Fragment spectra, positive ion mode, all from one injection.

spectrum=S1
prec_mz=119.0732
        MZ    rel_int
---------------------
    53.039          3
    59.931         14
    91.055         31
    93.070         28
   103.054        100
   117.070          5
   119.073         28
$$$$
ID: By mass alone: 103.054 C8H7+, 91.055 C7H7+. No confident formula. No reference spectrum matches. Retention time: 6.1 min.

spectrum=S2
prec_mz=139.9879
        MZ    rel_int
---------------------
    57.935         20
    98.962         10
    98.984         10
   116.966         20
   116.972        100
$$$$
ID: Reads as inorganic or metal-containing ion. Retention time: 6.2 min.

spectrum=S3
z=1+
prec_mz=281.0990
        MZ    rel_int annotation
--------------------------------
   120.066         13 C4H10NO3+
   136.062        100  C5H6N5+
   162.041         71 C6H4N5O+
   281.099         25 precursor
$$$$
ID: Tentatively 3-hydroxy-2-(7H-purin-6-ylcarbamoylamino)butanoic acid, CC(O)C(NC(=O)Nc1ncnc2nc[nH]c12)C(=O)O (C10H12N6O4, [M+H]+). Retention time: 6.0 min.
Candidates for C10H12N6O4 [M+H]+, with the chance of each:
- 3-hydroxy-2-(7H-purin-6-ylcarbamoylamino)butanoic acid, CC(O)C(NC(=O)Nc1ncnc2nc[nH]c12)C(=O)O: 0.66
- none of these: 0.34

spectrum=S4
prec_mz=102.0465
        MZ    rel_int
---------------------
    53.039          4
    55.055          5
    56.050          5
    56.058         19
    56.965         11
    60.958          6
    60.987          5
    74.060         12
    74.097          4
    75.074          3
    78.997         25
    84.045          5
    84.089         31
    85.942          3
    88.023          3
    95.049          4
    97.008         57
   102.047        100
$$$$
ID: By mass alone: 53.039 C4H5+. No confident formula. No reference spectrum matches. Retention time: 6.1 min.

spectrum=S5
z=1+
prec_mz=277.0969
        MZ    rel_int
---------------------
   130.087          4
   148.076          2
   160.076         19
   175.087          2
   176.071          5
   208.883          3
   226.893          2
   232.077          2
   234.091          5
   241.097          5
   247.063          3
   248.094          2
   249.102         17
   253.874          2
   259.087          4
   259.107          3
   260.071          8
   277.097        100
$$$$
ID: Likely formula C17H12N2O2 ([M+H]+, ion C17H13N2O2+). Retention time: 6.2 min.

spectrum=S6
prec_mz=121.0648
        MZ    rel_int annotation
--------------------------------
    53.039          9 C4H5+ (loss of C4H4O)
    91.054         44 C7H7+ (loss of CH2O)
    92.058          4
    93.053          3
    93.070         15 C7H9+ (loss of CO)
    94.073         14
    95.049          8 C6H7O+ (loss of C2H2)
   103.054          5 C8H7+ (loss of H2O)
   104.058         52
   105.034          4 C7H5O+ (loss of CH4)
   105.045          2
   121.065        100 precursor
$$$$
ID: Ion formula C8H9O+; adduct and structure open. Retention time: 6.1 min.

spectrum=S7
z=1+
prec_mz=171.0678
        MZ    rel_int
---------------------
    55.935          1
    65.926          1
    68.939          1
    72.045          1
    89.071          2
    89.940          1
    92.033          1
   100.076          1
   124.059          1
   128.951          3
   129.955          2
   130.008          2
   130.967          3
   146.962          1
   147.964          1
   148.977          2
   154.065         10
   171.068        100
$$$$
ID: No confident formula. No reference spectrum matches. Retention time: 6.2 min.

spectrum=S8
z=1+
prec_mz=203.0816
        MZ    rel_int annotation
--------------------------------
   134.060          2 C8H8NO+ (loss of C3H3NO)
   146.060         14 C9H8NO+ (loss of C2H3NO)
   148.076          4 C9H10NO+ (loss of C2HNO)
   158.060          5 C10H8NO+ (loss of CH3NO)
   160.076         14 C10H10NO+ (loss of HNCO)
   171.068          2
   174.055          9 C10H8NO2+ (loss of CH3N)
   174.079          3
   175.087         28 C10H11N2O+ (loss of CO)
   176.071          5 C10H10NO2+ (loss of HCN)
   176.107          2
   185.071          2 C11H9N2O+ (loss of H2O)
   186.055         12 C11H8NO2+ (loss of NH3)
   186.091         41
   203.082        100 precursor
$$$$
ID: Ion formula probably C11H11N2O2+. Retention time: 6.0 min.
Candidates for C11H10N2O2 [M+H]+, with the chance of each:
- O=C1NCCc2c1[nH]c1ccc(O)cc21: 0.04
- O=C1NCCc2c(O)[nH]c3cccc1c23: 0.04
- 7-hydroxy-1H,2H,3H,4H,9H-pyrido[3,4-b]indol-1-one, O=C1NCCc2c1[nH]c1cc(O)ccc21: 0.04
- none of these: 0.88

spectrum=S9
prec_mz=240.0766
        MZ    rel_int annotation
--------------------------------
   185.071        100 C11H9N2O+ (loss of C2HNO)
   199.087          6
   203.082          4
   223.087          7
   240.077         48 precursor
$$$$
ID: Ion formula probably C13H10N3O2+. Retention time: 6.3 min.

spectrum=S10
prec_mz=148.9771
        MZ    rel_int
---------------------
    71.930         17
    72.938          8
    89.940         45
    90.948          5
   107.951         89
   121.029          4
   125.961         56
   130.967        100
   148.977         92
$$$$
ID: Reads as inorganic or metal-containing ion. Retention time: 6.4 min.

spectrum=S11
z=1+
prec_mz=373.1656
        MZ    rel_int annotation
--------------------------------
   146.060         37  C9H8NO+
   160.076          9 C10H10NO+
   187.087        100 C11H11N2O+
   228.113         40 C13H14N3O+
   344.139         10 C21H18N3O2+ (loss of CH3N)
   373.166         95 precursor
$$$$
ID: Ion formula probably C22H21N4O2+. Retention time: 6.3 min.

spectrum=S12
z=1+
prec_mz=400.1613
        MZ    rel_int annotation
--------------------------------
   146.060         11  C9H8NO+
   150.066          2
   160.076         56 C10H10NO+
   168.077          2
   170.056         15 C6H8N3O3+
   172.076         34 C11H10NO+
   174.091         10 C11H12NO+
   182.056          2
   189.102         10 C11H13N2O+
   194.056          3 C8H8N3O3+
   199.083          2
   212.067          9 C8H10N3O4+
   223.082          4 C9H11N4O3+
   241.093          4 C9H13N4O4+
   341.125          5 C17H17N4O4+ (loss of C2H5NO)
   356.172          2
   382.150          5 C19H20N5O4+ (loss of H2O)
   400.162        100 precursor
$$$$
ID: Likely formula C19H21N5O5 ([M+H]+, ion C19H22N5O5+). Retention time: 5.9 min.

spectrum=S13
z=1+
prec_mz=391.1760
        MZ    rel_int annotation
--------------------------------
   160.076         15 C10H10NO+
   162.055          3 C9H8NO2+
   162.091          1
   170.061          1
   172.076          1 C11H10NO+
   175.087          1 C10H11N2O+
   176.071          5 C10H10NO2+
   187.087          4 C11H11N2O+
   188.071          1 C11H10NO2+
   189.102          5 C11H13N2O+
   203.082          2 C11H11N2O2+
   205.097         10 C11H13N2O2+
   232.108         10 C12H14N3O2+
   391.177        100 precursor
$$$$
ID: Ion formula probably C22H23N4O3+. Retention time: 6.1 min.

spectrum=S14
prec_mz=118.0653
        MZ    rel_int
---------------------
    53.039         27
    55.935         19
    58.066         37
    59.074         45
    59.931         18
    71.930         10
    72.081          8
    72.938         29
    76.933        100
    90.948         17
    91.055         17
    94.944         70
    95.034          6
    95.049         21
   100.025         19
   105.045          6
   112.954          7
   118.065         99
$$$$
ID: Ion formula C8H8N+; adduct and structure open. Retention time: 6.2 min.

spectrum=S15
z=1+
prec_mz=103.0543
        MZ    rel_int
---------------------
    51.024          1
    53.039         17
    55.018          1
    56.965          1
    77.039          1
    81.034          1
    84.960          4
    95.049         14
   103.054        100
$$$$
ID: Ion formula C8H7+; adduct and structure open. Retention time: 6.1 min.

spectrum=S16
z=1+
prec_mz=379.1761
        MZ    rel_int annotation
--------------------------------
   160.076         57 C10H10NO+
   176.071         23 C10H10NO2+
   177.102          3 C10H13N2O+
   187.087          4 C11H11N2O+
   193.097         17 C10H13N2O2+
   203.082         28 C11H11N2O2+
   220.108         11 C11H14N3O2+
   379.176        100 precursor
$$$$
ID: Likely formula C21H22N4O3 ([M+H]+, ion C21H23N4O3+). Retention time: 6.0 min.
Candidates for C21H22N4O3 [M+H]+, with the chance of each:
- NC(Cc1c[nH]c2ccc(O)cc12)C(=O)NCCc1c[nH]c2ccc(O)cc12: 0.10
- none of these: 0.90

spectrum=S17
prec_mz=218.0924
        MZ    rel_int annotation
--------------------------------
   100.039          4
   119.049          6 C8H7O+ (loss of C3H5N3O)
   160.076          3
   161.071         65 C9H9N2O+ (loss of C2H3NO)
   172.070          4
   173.071        100 C10H9N2O+ (loss of CH3NO)
   186.087          5
   190.098         30 C10H12N3O+ (loss of CO)
   200.071          5
   201.111         73
   218.092         46 precursor
$$$$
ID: Ion formula probably C11H12N3O2+. Retention time: 6.3 min.

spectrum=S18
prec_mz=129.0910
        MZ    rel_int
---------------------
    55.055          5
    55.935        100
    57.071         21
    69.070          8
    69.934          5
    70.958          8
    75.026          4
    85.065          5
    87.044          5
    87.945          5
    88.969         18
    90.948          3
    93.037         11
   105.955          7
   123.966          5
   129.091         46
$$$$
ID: Likely formula C7H12O2 ([M+H]+, ion C7H13O2+). Retention time: 6.1 min.

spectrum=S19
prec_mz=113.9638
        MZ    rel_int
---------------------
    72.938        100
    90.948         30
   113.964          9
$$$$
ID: Probably not a sample metabolite as such: iron adduct ion, FeC2H4NO+. Retention time: 6.1 min.

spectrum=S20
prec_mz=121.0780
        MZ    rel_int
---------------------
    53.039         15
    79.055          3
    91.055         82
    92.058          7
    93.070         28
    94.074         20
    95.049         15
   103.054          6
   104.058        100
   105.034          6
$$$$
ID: By mass alone: 93.070 C7H9+, 91.055 C7H7+, 53.039 C4H5+. No confident formula. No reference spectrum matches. Retention time: 6.1 min.

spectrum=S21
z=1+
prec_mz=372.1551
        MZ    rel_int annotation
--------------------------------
    83.061          3  C4H7N2+
   160.076         67 C10H10NO+
   213.087         59 C9H13N2O4+
   372.155        100 precursor
$$$$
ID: Likely formula C19H21N3O5 ([M+H]+, ion C19H22N3O5+). Retention time: 6.2 min.

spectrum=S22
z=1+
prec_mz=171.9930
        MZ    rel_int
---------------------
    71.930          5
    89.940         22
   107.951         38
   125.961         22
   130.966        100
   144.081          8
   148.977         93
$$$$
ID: Reads as inorganic or metal-containing ion. Retention time: 6.1 min.

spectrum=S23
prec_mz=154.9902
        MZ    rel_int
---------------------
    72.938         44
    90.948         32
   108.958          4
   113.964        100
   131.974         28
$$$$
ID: Reads as inorganic or metal-containing ion. Retention time: 6.1 min.

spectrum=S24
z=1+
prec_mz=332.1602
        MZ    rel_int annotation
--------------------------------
   113.071          2
   160.076         52 C10H10NO+
   173.092         36 C7H13N2O3+
   187.087          3 C11H11N2O+
   189.102          2
   308.900          2
   332.160        100 precursor
$$$$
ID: Likely formula C17H21N3O4 ([M+H]+, ion C17H22N3O4+). Retention time: 6.0 min.

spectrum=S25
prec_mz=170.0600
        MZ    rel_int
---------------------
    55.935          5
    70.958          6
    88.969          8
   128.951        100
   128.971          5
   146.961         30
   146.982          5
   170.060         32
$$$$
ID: Ion formula C11H8NO+; adduct and structure open. Some main peaks are unassigned, so the spectrum may be mixed. Retention time: 6.2 min.

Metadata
Sample origin: Caenorhabditis elegans
Mass spectrometer: Q Exactive HF
Run details: material: worm body (endo-metabolome); genotype: wild type; method: positive mode, MS2 top10; strain: N2 (wild type)
Study: Serotonin biosynthesis and metabolism in C. elegans
